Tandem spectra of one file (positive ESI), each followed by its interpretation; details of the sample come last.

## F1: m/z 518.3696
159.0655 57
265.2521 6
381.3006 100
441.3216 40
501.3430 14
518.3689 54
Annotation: [M+NH4]+ of C27H48O8; a weak lead is 2,3-diacetyloxypropyl 12-acetyloxyoctadecanoate, CCCCCCC(CCCCCCCCCCC(=O)OCC(COC(C)=O)OC(C)=O)OC(C)=O or something close to it. Retention 2.8 min.
Chance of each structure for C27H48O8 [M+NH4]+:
- 2,3-diacetyloxypropyl 12-acetyloxyoctadecanoate, CCCCCCC(CCCCCCCCCCC(=O)OCC(COC(C)=O)OC(C)=O)OC(C)=O, p=39%
- 1,3-diacetyloxypropan-2-yl 12-acetyloxyoctadecanoate, CCCCCCC(CCCCCCCCCCC(=O)OC(COC(C)=O)COC(C)=O)OC(C)=O, p=7%
- 2,3-diacetyloxypropyl 10-acetyloxyoctadecanoate, CCCCCCCCC(CCCCCCCCC(=O)OCC(COC(C)=O)OC(C)=O)OC(C)=O, p=4%
- something else, p=50%

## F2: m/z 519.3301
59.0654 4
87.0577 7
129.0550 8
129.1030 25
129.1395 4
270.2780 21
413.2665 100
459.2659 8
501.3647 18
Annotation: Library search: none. Formula: undetermined. By mass alone: 129.1030 C6H13N2O+, 129.0550 C6H9O3+. Retention 4.3 min.

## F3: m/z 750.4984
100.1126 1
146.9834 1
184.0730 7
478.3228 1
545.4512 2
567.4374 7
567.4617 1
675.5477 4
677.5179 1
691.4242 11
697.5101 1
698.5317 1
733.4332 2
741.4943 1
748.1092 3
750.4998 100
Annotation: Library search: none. Formula: undetermined. Precursor loses C3H9N to 691.4242. By mass alone: 100.1126 C6H14N+. Retention 5.0 min.

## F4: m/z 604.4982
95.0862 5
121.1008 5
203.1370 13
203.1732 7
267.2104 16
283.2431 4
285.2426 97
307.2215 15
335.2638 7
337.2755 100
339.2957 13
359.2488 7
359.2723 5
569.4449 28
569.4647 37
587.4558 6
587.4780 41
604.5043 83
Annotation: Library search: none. Formula: undetermined. Precursor loses H2O + NH3 to 569.4647. By mass alone: 121.1008 C9H13+, 95.0862 C7H11+. Retention 6.5 min.

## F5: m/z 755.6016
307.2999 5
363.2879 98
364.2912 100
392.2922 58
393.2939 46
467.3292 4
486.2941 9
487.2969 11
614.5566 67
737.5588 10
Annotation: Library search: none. Ranked ion formulas (unconfirmed): C43H84N2O6P+ (score 0.11, explains 84%). Retention 7.5 min.

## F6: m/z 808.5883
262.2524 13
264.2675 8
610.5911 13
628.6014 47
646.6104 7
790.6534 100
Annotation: Tentative composition C44H84NNaO8P+. Retention 7.5 min.

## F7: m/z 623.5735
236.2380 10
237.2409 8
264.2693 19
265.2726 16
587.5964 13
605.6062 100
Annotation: Tentative composition C41H76NaO2+. This ion alone may not settle the call. Some main peaks are unassigned, so the spectrum may be mixed. Retention 8.5 min.

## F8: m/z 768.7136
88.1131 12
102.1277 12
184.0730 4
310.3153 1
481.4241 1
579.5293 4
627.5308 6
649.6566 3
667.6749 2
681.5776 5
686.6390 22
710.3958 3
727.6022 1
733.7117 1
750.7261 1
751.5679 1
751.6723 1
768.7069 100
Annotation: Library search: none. Formula: undetermined. By mass alone: 102.1277 C6H16N+, 88.1131 C5H14N+. Retention 9.1 min.

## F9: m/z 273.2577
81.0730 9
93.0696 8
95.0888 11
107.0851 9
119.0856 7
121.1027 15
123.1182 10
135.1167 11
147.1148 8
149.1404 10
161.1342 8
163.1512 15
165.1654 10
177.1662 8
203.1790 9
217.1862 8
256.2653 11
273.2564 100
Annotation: Composition C20H33+; not identified further. Retention 9.1 min.

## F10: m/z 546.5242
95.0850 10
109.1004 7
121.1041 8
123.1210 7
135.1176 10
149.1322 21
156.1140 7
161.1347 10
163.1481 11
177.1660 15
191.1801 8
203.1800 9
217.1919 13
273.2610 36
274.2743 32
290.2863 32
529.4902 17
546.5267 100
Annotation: Composition C36H68NO2+; not identified further. Retention 9.1 min.

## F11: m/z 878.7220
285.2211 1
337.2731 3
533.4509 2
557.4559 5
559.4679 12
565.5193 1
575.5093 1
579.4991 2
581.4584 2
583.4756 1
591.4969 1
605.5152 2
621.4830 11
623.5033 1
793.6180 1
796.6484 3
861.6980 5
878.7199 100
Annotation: Composition C56H96NO6+; not identified further. Retention 9.6 min.

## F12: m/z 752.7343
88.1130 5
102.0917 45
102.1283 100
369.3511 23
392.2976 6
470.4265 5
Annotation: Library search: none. Ranked ion formulas (unconfirmed): C50H94N3O+ (score 0.23, explains 71%). By mass alone: 102.1283 C6H16N+, 102.0917 C5H12NO+. Retention 10.9 min.

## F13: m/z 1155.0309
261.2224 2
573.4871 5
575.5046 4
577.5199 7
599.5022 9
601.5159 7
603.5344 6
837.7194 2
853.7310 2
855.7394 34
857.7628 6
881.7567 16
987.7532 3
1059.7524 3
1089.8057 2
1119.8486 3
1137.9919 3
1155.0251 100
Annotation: Composition C73H136NO8+; not identified further. Retention 11.2 min.

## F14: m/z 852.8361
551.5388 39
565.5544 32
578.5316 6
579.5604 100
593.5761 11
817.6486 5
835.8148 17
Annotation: Tentative composition C54H110NO5+. Retention 11.3 min.

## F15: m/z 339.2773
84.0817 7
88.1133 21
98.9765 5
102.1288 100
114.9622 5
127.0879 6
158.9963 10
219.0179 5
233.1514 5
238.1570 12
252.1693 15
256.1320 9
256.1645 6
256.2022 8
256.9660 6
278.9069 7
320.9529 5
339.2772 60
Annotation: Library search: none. Formula: undetermined. By mass alone: 102.1288 C6H16N+, 84.0817 C5H10N+. Retention 12.2 min.

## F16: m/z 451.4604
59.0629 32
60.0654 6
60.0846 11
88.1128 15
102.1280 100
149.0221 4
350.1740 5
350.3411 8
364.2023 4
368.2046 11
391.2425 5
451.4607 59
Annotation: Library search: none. Formula: undetermined. By mass alone: 102.1280 C6H16N+, 88.1128 C5H14N+. Retention 15.8 min.

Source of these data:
Source: Homo sapiens
Clinical group: healthy control
Material: plasma
Method: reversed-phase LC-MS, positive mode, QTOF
Treatment: peak exercise
Study: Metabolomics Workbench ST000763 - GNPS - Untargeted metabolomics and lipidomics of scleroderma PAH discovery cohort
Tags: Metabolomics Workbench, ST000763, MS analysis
